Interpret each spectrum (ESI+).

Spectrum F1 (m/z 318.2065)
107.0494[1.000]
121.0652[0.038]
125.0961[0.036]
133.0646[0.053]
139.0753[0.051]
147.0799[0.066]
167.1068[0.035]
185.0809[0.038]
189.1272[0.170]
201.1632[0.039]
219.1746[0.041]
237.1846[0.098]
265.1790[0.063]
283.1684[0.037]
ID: By mass alone: 107.0494 C7H7O+. RT = 3.9 min

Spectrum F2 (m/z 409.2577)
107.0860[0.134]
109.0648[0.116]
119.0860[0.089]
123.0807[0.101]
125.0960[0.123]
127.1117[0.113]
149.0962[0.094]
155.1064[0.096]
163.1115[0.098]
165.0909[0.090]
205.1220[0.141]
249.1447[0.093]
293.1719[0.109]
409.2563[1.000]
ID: By mass alone: 163.1115 C11H15O+, 155.1064 C9H15O2+, 149.0962 C10H13O+, 127.1117 C8H15O+, 125.0960 C8H13O+, 123.0807 C8H11O+, 109.0648 C7H9O+, 107.0860 C8H11+. RT = 3.9 min

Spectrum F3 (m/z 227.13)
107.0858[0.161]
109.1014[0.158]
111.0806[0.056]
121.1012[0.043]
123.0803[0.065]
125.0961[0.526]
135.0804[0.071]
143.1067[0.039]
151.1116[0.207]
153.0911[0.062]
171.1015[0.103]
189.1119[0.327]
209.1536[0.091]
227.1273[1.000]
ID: By mass alone: 109.1014 C8H13+, 107.0858 C8H11+. RT = 3.9 min

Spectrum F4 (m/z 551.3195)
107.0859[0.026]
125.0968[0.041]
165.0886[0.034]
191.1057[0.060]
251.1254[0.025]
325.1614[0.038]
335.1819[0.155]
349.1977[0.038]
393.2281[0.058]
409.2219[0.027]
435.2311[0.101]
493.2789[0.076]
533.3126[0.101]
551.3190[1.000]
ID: By mass alone: 107.0859 C8H11+. RT = 3.9 min

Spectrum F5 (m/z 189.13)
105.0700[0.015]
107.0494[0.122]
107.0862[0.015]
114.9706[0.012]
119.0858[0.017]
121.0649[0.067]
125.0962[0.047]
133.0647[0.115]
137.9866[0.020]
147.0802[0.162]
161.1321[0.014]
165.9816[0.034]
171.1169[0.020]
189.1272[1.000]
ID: Not annotated. RT = 4.0 min

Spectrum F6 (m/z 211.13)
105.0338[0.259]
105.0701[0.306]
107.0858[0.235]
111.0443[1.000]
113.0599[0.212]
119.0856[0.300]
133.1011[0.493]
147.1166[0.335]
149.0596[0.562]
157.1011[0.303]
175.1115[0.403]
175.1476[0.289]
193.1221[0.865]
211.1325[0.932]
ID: Not annotated. RT = 3.9 min

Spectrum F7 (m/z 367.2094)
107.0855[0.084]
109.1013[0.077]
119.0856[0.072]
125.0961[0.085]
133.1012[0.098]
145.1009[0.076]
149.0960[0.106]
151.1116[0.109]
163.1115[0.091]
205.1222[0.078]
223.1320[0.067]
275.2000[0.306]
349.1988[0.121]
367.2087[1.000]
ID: By mass alone: 163.1115 C11H15O+, 151.1116 C10H15O+, 149.0960 C10H13O+, 145.1009 C11H13+, 133.1012 C10H13+, 125.0961 C8H13O+, 109.1013 C8H13+, 107.0855 C8H11+. RT = 3.9 min

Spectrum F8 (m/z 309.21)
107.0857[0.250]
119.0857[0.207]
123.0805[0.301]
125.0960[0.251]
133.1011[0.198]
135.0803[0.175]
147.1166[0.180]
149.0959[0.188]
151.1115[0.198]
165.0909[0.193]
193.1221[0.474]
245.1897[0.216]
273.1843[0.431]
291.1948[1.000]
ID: By mass alone: 147.1166 C11H15+, 133.1011 C10H13+, 119.0857 C9H11+, 107.0857 C8H11+. RT = 3.9 min

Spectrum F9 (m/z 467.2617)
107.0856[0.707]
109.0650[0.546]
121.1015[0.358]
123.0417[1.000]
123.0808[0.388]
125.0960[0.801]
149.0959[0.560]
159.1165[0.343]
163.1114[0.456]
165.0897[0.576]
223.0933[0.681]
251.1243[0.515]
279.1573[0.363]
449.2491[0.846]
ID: By mass alone: 163.1114 C11H15O+, 159.1165 C12H15+, 149.0959 C10H13O+, 125.0960 C8H13O+, 123.0808 C8H11O+, 109.0650 C7H9O+, 107.0856 C8H11+. RT = 3.9 min

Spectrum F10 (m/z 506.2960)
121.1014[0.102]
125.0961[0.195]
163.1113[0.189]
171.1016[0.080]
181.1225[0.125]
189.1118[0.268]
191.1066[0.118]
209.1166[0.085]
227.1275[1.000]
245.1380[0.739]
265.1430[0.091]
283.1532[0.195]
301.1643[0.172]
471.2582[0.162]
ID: By mass alone: 171.1016 C9H15O3+, 125.0961 C8H13O+. RT = 3.9 min

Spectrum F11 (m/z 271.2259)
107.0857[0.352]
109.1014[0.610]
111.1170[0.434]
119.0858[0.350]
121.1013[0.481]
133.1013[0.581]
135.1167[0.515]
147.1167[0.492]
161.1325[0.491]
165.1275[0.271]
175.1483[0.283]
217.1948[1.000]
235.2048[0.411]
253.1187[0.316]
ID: By mass alone: 111.1170 C8H15+, 109.1014 C8H13+. RT = 4.0 min

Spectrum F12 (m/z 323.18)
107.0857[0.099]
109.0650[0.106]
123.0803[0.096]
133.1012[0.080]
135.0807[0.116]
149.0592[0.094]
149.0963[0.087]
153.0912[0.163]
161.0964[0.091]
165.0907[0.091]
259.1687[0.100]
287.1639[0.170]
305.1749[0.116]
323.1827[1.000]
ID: By mass alone: 153.0912 C9H13O2+, 149.0963 C10H13O+, 135.0807 C9H11O+, 133.1012 C10H13+, 123.0803 C8H11O+, 109.0650 C7H9O+, 107.0857 C8H11+. RT = 3.9 min

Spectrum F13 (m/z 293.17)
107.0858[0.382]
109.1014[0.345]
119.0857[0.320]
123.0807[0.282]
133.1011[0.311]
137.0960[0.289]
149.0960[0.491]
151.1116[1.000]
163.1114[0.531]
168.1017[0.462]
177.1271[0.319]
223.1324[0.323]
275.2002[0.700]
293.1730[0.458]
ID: By mass alone: 151.1116 C10H15O+, 149.0960 C10H13O+, 137.0960 C9H13O+, 133.1011 C10H13+, 123.0807 C8H11O+, 119.0857 C9H11+, 109.1014 C8H13+, 107.0858 C8H11+. RT = 3.9 min

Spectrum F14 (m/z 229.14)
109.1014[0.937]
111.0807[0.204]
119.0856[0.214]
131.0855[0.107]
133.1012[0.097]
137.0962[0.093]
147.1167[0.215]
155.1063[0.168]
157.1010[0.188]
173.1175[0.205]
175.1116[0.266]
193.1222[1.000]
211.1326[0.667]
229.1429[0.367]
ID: By mass alone: 155.1063 C9H15O2+. RT = 4.0 min

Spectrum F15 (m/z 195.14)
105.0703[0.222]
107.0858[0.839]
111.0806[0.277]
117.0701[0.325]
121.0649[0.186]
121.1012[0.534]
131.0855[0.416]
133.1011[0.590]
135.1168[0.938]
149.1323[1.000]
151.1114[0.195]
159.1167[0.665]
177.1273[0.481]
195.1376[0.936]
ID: By mass alone: 121.0649 C8H9O+, 111.0806 C7H11O+, 107.0858 C8H11+, 105.0703 C8H9+. RT = 4.0 min

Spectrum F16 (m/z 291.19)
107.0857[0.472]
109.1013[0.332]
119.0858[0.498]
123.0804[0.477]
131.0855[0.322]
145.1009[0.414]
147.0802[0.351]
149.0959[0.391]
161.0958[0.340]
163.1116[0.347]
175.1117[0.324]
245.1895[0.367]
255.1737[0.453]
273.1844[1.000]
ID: By mass alone: 145.1009 C11H13+, 131.0855 C10H11+, 119.0858 C9H11+, 109.1013 C8H13+, 107.0857 C8H11+. RT = 3.9 min

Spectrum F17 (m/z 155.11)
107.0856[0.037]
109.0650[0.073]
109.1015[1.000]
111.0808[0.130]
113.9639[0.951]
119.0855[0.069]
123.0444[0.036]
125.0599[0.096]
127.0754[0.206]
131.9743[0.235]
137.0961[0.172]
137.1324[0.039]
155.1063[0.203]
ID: No confident match or formula. RT = 3.8 min

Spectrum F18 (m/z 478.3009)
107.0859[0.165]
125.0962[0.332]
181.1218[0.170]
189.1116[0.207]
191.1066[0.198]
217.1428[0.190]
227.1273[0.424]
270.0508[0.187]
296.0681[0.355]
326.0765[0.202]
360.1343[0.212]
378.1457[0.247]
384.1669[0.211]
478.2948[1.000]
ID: By mass alone: 125.0962 C8H13O+, 107.0859 C8H11+. RT = 3.9 min

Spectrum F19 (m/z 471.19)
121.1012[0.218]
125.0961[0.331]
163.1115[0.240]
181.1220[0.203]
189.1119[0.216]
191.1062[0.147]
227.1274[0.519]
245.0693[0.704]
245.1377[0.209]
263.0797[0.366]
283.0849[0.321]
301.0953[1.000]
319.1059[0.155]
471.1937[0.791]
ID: By mass alone: 163.1115 C11H15O+, 125.0961 C8H13O+. RT = 4.0 min

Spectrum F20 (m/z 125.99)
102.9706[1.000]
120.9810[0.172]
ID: Reads as inorganic or metal-containing ion. (p = 0.80). RT = 4.0 min

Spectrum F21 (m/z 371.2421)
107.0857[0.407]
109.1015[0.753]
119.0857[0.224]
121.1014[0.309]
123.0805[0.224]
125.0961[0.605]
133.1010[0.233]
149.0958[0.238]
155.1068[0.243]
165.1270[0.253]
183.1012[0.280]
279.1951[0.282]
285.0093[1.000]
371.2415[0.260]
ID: By mass alone: 155.1068 C9H15O2+, 149.0958 C10H13O+, 133.1010 C10H13+, 125.0961 C8H13O+, 123.0805 C8H11O+, 119.0857 C9H11+, 109.1015 C8H13+, 107.0857 C8H11+. RT = 3.9 min

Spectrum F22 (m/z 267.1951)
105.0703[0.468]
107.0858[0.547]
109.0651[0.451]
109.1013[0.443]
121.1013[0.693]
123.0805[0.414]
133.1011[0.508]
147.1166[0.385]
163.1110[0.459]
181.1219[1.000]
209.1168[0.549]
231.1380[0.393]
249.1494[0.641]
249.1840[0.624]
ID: By mass alone: 147.1166 C11H15+, 133.1011 C10H13+, 123.0805 C8H11O+, 109.1013 C8H13+, 109.0651 C7H9O+, 107.0858 C8H11+, 105.0703 C8H9+. RT = 3.9 min

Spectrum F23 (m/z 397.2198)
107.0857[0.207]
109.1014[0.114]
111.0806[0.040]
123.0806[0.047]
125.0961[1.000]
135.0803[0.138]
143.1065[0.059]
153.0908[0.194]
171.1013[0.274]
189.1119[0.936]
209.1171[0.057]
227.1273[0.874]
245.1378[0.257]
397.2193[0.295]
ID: By mass alone: 171.1013 C9H15O3+, 143.1065 C8H15O2+, 135.0803 C9H11O+, 125.0961 C8H13O+, 109.1014 C8H13+, 107.0857 C8H11+. RT = 4.0 min

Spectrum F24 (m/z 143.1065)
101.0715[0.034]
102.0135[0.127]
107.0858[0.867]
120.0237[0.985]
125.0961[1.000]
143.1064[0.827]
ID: By mass alone: 125.0961 C8H13O+. RT = 3.8 min

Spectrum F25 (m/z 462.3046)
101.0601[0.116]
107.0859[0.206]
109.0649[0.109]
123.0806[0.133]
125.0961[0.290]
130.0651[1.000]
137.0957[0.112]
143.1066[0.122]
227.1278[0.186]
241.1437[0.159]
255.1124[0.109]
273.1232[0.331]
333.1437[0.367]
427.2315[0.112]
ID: By mass alone: 143.1066 C8H15O2+, 137.0957 C9H13O+, 130.0651 C9H8N+, 125.0961 C8H13O+, 123.0806 C8H11O+, 109.0649 C7H9O+, 107.0859 C8H11+, 101.0601 C5H9O2+. Often a marker: 130.0651 (indole methylene); isomers are possible. RT = 3.9 min

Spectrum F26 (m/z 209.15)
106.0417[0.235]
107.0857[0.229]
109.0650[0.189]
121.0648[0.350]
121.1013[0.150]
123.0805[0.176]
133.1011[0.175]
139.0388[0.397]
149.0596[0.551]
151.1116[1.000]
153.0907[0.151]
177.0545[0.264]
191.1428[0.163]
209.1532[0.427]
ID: Unassigned. RT = 3.8 min

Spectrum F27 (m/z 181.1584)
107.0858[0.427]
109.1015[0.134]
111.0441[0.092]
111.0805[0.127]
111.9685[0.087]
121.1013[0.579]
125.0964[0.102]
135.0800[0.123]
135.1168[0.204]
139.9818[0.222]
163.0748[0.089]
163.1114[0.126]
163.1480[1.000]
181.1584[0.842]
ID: By mass alone: 163.1480 C12H19+, 135.1168 C10H15+, 125.0964 C8H13O+, 111.0805 C7H11O+, 109.1015 C8H13+, 107.0858 C8H11+. RT = 3.9 min

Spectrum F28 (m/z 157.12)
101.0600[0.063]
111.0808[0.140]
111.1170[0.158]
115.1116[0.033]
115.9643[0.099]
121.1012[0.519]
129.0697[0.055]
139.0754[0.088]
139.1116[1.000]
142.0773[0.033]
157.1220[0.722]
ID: By mass alone: 111.0808 C7H11O+. RT = 3.9 min

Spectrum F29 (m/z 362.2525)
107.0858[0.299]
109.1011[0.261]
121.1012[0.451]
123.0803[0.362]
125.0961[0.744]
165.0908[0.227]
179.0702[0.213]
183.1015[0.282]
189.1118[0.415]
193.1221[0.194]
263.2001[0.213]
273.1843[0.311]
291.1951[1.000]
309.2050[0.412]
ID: By mass alone: 125.0961 C8H13O+, 123.0803 C8H11O+, 109.1011 C8H13+, 107.0858 C8H11+. RT = 3.9 min

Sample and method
The study covers: Homo sapiens, Felis catus
Instrument: qExactive
Run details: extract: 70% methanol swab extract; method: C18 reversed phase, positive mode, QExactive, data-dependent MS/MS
Title: Fermentation Festival Samples GNPS
Tags: Fermentation
